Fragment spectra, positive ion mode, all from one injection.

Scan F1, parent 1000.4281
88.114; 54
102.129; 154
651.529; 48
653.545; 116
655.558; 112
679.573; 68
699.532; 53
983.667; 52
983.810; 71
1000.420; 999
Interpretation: Not annotated. tR 10.4 min.

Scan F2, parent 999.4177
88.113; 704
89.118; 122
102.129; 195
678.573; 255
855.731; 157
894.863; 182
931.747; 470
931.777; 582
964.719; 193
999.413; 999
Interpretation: By mass alone: 102.129 C6H16N+. tR 10.5 min.

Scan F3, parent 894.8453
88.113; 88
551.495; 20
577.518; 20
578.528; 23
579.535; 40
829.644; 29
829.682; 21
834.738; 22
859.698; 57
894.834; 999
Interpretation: Best ion formula, uncertain: C56H112NO6+. tR 10.5 min.

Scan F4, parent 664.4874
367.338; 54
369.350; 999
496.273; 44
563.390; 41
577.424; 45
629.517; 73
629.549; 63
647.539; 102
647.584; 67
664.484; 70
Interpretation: Formula candidates: C35H71NO8P+ (score 0.17, explains 41%). tR 10.7 min.

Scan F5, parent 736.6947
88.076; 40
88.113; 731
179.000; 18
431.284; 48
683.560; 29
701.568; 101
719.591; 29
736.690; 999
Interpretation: Formula candidates: C50H90NO2+ (score 0.62, explains 39%). By mass alone: 88.113 C5H14N+, 88.076 C4H10NO+. tR 10.7 min.

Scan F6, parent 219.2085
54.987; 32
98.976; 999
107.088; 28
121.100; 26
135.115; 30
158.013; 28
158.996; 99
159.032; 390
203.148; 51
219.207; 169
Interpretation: Best ion formula, uncertain: C16H27+. This spectrum alone may not be enough to confirm it. Some main peaks are unassigned, so the spectrum may be mixed. tR 10.7 min.

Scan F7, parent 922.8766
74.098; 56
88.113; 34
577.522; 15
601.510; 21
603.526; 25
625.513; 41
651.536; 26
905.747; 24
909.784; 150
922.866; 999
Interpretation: Best ion formula, uncertain: C58H116NO6+. tR 10.8 min.

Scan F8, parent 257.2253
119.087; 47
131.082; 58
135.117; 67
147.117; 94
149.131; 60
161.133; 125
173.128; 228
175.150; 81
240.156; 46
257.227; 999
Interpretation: Best ion formula, uncertain: C19H29+. A better scan would help confirm this. tR 10.9 min.

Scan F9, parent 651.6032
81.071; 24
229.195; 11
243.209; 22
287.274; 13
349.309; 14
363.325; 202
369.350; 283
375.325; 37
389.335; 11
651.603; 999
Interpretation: Tentatively the lipid CE 18:1 (C45H78O2, [M+H]+). Estimated probability 0.60. tR 10.9 min.
Assigned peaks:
651.603 = precursor
375.325 = C25H43O2+
369.350 = C27H45+
363.325 = C24H43O2+
349.309 = C23H41O2+
287.274 = C21H35+
243.209 = C18H27+

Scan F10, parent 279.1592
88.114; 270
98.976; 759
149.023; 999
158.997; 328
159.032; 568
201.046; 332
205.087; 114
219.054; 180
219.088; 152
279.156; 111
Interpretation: Probably not a sample metabolite as such: calcium adduct ion, CaC10H27N2O4+. Estimated probability 0.73. tR 11.1 min.

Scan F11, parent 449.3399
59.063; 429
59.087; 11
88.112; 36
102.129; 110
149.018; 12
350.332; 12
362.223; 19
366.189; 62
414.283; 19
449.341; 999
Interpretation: By mass alone: 102.129 C6H16N+, 88.112 C5H14N+. tR 11.1 min.

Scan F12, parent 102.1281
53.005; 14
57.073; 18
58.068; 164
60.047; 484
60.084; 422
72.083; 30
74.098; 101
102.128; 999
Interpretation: Best ion formula, uncertain: C6H16N+. Some main peaks are unassigned, so the spectrum may be mixed. tR 11.2 min.

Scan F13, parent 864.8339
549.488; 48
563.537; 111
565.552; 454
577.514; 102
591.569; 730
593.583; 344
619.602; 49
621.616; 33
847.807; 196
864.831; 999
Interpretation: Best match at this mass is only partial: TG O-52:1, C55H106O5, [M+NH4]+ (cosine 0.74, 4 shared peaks). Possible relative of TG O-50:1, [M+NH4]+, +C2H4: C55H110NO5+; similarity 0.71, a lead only. Precursor loses NH3 to 847.807. tR 11.2 min.

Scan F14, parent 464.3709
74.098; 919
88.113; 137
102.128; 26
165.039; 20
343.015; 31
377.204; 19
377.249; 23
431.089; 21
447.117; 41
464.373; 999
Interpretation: Best ion formula, uncertain: C28H50NO4+. A better scan would help confirm this. tR 11.2 min.

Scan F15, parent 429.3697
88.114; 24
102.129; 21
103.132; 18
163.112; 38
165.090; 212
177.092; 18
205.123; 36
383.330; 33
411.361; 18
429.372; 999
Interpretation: The ion is C29H49O2+. A better scan would help confirm this. Estimated probability 0.96. tR 11.3 min.
Assigned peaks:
429.372 = precursor
411.361 = C29H47O+ (loss of H2O)
383.330 = C27H43O+ (loss of C2H6O)
205.123 = C13H17O2+
165.090 = C10H13O2+
163.112 = C11H15O+

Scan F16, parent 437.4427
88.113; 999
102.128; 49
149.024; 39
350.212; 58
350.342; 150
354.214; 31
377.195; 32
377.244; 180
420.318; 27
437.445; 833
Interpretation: Formula candidates: C28H57N2O+ (score 0.10, explains 39%). By mass alone: 88.113 C5H14N+. tR 11.5 min.

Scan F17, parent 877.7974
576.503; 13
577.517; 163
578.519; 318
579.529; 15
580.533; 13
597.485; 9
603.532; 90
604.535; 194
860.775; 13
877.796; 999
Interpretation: Best ion formula, uncertain: C55H106NO6+. What was isolated is the M+1 isotope of that ion. tR 12.0 min.

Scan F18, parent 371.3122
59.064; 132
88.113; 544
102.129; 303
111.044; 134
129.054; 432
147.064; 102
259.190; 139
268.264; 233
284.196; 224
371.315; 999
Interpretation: By mass alone: 111.044 C6H7O2+. tR 12.4 min.

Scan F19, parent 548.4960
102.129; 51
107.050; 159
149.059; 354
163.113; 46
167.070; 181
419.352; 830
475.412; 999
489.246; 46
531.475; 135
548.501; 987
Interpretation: By mass alone: 107.050 C7H7O+, 102.129 C6H16N+. tR 13.3 min.

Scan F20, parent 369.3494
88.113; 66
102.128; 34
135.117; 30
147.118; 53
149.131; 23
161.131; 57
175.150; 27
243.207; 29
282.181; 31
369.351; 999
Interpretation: By mass alone: 135.117 C10H15+, 102.128 C6H16N+, 88.113 C5H14N+. tR 13.9 min.

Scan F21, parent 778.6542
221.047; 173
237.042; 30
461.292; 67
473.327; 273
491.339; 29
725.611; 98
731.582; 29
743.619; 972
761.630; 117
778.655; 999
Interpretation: Precursor loses NH3 to 761.630, H2O + NH3 to 743.619. tR 14.6 min.

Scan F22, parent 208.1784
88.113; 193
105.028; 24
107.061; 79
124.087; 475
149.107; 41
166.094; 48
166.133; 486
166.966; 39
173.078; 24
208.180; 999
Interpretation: C12H22N3+; most likely C12H21N3 as [M+H]+. No structure assigned. Estimated probability 0.88. tR 15.1 min.
Assigned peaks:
208.180 = precursor
166.133 = C9H16N3+ (loss of C3H6)
149.107 = C9H13N2+ (loss of C3H9N)
124.087 = C6H10N3+ (loss of C6H12)
107.061 = C6H7N2+ (loss of C6H15N)

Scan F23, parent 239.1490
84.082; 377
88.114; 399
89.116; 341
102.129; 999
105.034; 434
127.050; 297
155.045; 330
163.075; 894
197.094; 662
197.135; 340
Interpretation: By mass alone: 127.050 C5H7N2O2+, 102.129 C6H16N+. tR 15.3 min.

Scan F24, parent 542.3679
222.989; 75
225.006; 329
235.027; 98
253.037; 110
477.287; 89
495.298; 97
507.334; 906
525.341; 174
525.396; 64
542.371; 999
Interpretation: Precursor loses NH3 to 525.341, H2O + NH3 to 507.334. tR 16.6 min.

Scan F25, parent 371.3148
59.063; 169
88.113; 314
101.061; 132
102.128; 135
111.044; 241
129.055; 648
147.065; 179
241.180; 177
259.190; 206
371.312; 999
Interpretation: By mass alone: 111.044 C6H7O2+, 102.128 C6H16N+. tR 16.7 min.

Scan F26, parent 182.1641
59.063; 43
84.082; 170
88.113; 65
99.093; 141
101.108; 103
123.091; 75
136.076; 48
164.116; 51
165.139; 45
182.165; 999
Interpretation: The ion is C10H20N3+. A better scan would help confirm this. tR 17.8 min.

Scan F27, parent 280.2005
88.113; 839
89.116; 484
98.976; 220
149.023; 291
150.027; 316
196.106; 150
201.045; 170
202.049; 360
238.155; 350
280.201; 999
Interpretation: Precursor loses C3H6 to 238.155. tR 17.8 min.

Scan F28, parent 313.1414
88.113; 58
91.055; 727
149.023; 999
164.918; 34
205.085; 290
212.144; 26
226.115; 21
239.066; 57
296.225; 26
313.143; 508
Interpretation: [M+H]+ of C19H20O4; probably Benzyl butyl phthalate, CCCCOC(=O)c1ccccc1C(=O)OCc1ccccc1 or a near isomer. Estimated probability 0.80. tR 17.9 min.
Chance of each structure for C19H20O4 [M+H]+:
0.45 Benzyl butyl phthalate, CCCCOC(=O)c1ccccc1C(=O)OCc1ccccc1
0.55 none of these
Assigned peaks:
313.143 = precursor
205.085 = C12H13O3+ (loss of C7H8O)
149.023 = C8H5O3+ (loss of C11H16O)
91.055 = C7H7+

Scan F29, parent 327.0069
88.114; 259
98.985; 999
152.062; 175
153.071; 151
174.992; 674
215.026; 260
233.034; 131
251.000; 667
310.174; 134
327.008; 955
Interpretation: Best ion formula, uncertain: C9H19Cl3O4P+. A better scan would help confirm this. tR 17.9 min.

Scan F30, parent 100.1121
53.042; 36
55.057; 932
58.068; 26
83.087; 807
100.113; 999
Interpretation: The ion is C6H14N+. tR 17.9 min.

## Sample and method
Source: Homo sapiens
Study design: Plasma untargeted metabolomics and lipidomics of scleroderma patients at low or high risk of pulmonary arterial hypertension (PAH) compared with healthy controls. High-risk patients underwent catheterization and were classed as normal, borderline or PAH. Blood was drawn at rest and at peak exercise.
Sample metadata: material: plasma; clinical group: scleroderma, high risk, borderline pulmonary pressures; treatment: rest; method: reversed-phase LC-MS, positive mode, QTOF
Dataset: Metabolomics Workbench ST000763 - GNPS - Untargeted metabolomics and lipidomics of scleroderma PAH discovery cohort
